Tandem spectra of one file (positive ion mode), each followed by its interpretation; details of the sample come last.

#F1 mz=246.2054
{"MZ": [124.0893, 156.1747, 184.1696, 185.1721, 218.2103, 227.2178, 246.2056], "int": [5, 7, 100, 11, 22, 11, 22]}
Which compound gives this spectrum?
C13H28NO3+; most likely C13H27NO3 as [M+H]+. No structure assigned. A better scan would help confirm this. Elutes at 4.5 min.
Peak formulas, by exact mass: 156.1747 = C10H22N+; 184.1696 = C11H22NO+; 246.2056 = C13H28NO3+ (precursor)

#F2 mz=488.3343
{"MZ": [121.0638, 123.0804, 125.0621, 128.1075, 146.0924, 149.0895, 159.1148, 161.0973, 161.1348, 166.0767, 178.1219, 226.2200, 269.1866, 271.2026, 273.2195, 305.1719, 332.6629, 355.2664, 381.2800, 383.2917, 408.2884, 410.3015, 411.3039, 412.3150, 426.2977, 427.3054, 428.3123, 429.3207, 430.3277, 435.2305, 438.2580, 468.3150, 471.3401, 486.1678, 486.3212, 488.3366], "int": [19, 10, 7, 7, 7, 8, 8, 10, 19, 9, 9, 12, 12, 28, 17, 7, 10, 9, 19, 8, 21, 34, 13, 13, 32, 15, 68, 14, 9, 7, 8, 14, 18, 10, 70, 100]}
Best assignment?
Composition C29H46NO5+; not identified further. A better scan would help confirm this. Elutes at 4.5 min.

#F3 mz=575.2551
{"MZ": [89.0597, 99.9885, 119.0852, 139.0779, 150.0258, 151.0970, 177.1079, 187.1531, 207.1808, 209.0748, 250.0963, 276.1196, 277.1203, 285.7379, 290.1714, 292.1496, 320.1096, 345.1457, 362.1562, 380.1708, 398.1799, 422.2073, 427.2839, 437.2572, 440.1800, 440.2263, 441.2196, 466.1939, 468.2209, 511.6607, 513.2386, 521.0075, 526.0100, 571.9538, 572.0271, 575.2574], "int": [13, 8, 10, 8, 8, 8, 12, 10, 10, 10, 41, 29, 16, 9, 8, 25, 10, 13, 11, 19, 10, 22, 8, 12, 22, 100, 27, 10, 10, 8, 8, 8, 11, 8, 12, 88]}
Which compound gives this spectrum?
[M+H]+ of C33H35FN2O6; probably para-Hydroxyatorvastatin, CC(C)c1c(C(=O)Nc2ccc(O)cc2)c(-c2ccccc2)c(-c2ccc(F)cc2)n1CCC(O)CC(O)CC(=O)O or a near isomer. Likely class: Pyrroles. Elutes at 4.6 min.
Peak formulas, by exact mass: 119.0852 = C9H11+; 139.0779 = C5H12FO3+; 151.0970 = C6H15O4+; 177.1079 = C12H14F+; 276.1196 = C19H15FN+; 292.1496 = C20H19FN+; 380.1708 = C26H21FN2+•; 422.2073 = C30H27FO+•; 575.2574 = C33H36FN2O6+ (precursor)
Ranked candidates for C33H35FN2O6 [M+H]+: 32% para-Hydroxyatorvastatin, CC(C)c1c(C(=O)Nc2ccc(O)cc2)c(-c2ccccc2)c(-c2ccc(F)cc2)n1CCC(O)CC(O)CC(=O)O; 31% ortho-Hydroxyatorvastatin, CC(C)c1c(C(=O)Nc2ccccc2O)c(-c2ccccc2)c(-c2ccc(F)cc2)n1CCC(O)CC(O)CC(=O)O; 37% something else

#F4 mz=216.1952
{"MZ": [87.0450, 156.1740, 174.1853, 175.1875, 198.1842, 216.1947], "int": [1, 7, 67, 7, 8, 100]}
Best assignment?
Mass differences fit H2O to 198.1842, C2H2O to 174.1853, C2H4O2 to 156.1740. Small ions: 174.1853 C10H24NO+. Formula candidates: C12H26NO2+, score 0.82. The first would be C12H25NO2 as [M+H]+. Elutes at 4.6 min.

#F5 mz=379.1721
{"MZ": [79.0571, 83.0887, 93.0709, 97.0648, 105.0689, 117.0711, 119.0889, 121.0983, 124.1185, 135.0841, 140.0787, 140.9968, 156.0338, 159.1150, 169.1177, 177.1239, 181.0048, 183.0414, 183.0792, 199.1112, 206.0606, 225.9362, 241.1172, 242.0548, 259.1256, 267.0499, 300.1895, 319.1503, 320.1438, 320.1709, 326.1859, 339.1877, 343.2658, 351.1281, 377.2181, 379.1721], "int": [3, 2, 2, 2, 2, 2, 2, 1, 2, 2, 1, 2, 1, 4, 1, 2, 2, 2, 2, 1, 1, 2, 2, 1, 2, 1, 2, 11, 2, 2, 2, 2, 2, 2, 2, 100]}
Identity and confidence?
Tentative composition C18H28NaO7+. Elutes at 4.6 min.

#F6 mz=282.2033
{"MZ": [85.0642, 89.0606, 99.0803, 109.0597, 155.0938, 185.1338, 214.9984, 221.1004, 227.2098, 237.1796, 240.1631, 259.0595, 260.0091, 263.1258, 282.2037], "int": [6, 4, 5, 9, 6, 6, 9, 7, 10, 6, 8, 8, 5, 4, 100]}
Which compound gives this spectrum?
Composition C14H29NNaO3+; not identified further. Another ion of the same compound would help confirm this. Elutes at 4.6 min.

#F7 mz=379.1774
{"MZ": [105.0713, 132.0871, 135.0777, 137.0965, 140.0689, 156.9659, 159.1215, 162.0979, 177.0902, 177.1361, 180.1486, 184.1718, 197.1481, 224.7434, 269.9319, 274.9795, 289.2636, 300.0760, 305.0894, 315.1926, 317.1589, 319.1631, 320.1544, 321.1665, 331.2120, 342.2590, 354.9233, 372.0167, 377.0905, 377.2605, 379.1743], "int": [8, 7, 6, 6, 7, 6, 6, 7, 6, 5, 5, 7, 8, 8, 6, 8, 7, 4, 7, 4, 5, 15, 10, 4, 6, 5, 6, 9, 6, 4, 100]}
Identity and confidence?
Tentative composition C20H27O7+. A better scan would help confirm this. Elutes at 4.6 min.

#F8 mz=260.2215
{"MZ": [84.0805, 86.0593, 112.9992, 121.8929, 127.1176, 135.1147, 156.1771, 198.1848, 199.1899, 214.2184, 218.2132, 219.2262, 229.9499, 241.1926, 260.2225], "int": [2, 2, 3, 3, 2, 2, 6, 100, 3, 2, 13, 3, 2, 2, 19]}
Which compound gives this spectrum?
C14H30NO3+; most likely C14H29NO3 as [M+H]+. No structure assigned. A better scan would help confirm this. Elutes at 4.6 min.
Peak formulas, by exact mass: 198.1848 = C12H24NO+; 218.2132 = C12H28NO2+; 260.2225 = C14H30NO3+ (precursor)
Ranked candidates for C14H29NO3 [M+H]+: 14% N-[2-(2-hydroxyethoxy)ethyl]decanamide, CCCCCCCCCC(=O)NCCOCCO; 5% N-[2-(2-hydroxyethoxy)ethyl]-N-octylacetamide, CCCCCCCCN(CCOCCO)C(C)=O; 4% N-[3-(2-hydroxyethoxy)propyl]nonanamide, CCCCCCCCC(=O)NCCCOCCO; 77% something else

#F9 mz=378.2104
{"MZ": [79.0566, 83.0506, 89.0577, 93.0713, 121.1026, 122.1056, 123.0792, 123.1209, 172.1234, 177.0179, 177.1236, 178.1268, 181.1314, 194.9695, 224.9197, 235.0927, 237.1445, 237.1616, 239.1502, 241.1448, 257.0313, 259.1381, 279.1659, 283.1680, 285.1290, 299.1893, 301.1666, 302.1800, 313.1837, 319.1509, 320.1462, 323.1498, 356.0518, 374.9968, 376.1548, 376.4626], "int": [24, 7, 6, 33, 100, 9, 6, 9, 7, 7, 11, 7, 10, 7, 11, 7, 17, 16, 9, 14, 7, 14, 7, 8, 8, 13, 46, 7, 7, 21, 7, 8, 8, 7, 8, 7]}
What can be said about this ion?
Composition C17H32NO8+; not identified further. A better scan would help confirm this. Elutes at 4.7 min.

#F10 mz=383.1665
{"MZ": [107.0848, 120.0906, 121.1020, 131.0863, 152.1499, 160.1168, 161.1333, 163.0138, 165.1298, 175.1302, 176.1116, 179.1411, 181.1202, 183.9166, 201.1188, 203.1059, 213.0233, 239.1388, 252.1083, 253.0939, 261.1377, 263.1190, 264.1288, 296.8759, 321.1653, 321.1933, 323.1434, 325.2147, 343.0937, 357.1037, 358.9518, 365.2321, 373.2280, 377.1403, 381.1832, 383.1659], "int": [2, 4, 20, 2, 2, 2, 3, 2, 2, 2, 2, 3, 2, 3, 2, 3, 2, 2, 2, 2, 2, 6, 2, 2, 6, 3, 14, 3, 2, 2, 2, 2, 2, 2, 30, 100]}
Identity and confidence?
Small ions: 161.1333 C12H17+, 131.0863 C10H11+, 121.1020 C9H13+. Elutes at 4.7 min.

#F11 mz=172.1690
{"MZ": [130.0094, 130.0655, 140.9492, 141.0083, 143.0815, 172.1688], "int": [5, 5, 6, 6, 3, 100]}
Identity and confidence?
Tentative composition C10H22NO+. Elutes at 4.7 min.

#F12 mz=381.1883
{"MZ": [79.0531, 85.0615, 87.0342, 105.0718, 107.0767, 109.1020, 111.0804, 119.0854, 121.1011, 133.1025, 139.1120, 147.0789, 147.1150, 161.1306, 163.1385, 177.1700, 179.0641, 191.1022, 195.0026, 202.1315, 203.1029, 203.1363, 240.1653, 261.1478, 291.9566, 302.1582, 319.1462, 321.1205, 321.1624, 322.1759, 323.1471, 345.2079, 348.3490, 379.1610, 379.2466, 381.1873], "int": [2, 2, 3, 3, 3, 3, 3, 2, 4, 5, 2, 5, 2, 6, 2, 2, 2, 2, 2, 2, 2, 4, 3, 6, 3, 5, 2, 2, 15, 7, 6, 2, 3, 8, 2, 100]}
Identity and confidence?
Tentative composition C18H30NaO7+. Elutes at 4.7 min.

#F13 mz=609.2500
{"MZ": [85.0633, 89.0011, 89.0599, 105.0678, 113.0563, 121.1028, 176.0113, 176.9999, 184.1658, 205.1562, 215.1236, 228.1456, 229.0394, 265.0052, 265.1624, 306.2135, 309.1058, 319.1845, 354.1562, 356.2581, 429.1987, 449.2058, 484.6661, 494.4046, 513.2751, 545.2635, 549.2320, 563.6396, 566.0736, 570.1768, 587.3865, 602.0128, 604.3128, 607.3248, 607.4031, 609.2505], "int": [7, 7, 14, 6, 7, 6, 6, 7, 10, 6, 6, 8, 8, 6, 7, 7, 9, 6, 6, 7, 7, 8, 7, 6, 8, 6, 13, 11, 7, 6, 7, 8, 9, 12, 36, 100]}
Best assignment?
Mass differences fit C2H4O2 to 549.2320. Small ions: 89.0599 C4H9O2+. Elutes at 4.8 min.

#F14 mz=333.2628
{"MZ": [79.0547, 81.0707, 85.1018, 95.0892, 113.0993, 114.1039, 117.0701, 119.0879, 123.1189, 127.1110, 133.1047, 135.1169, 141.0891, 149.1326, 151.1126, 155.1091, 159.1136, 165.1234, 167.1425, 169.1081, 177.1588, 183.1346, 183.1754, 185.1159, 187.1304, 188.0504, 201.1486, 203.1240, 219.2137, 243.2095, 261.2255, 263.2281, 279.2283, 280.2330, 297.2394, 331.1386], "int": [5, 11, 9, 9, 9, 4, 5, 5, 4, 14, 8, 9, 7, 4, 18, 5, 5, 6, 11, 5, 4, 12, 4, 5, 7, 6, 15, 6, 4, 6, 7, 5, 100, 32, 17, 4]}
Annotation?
Composition C18H37O5+; not identified further. A better scan would help confirm this. Elutes at 4.8 min.

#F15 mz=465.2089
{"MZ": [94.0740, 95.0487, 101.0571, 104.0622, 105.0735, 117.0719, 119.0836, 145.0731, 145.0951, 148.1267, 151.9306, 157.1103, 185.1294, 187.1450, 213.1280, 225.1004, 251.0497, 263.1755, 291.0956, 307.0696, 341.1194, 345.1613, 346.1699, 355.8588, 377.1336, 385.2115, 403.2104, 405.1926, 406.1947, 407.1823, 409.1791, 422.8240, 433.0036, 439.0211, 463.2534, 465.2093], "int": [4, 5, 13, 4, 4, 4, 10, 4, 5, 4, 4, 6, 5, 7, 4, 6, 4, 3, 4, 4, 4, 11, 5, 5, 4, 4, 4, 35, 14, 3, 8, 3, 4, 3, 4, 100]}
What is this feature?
Tentative composition C22H34NaO9+. A better scan would help confirm this. Elutes at 4.9 min.

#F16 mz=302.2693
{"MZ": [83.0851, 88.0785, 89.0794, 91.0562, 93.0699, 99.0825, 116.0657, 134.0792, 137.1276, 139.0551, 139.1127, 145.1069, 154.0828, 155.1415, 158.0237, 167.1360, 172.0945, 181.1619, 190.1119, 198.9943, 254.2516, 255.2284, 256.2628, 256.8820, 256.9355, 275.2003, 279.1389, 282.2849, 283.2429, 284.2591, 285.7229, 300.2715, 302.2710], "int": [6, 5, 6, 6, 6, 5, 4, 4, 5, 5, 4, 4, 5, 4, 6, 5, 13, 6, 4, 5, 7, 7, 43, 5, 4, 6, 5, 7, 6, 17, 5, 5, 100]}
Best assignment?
Tentative composition C17H36NO3+. Elutes at 4.9 min.

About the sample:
Organism or sample type: Homo sapiens
Acquired on: maXis impact HD
Sample: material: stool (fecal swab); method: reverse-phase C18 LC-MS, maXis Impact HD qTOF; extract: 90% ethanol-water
Title: American Gut Phase 1 - Metabolomics
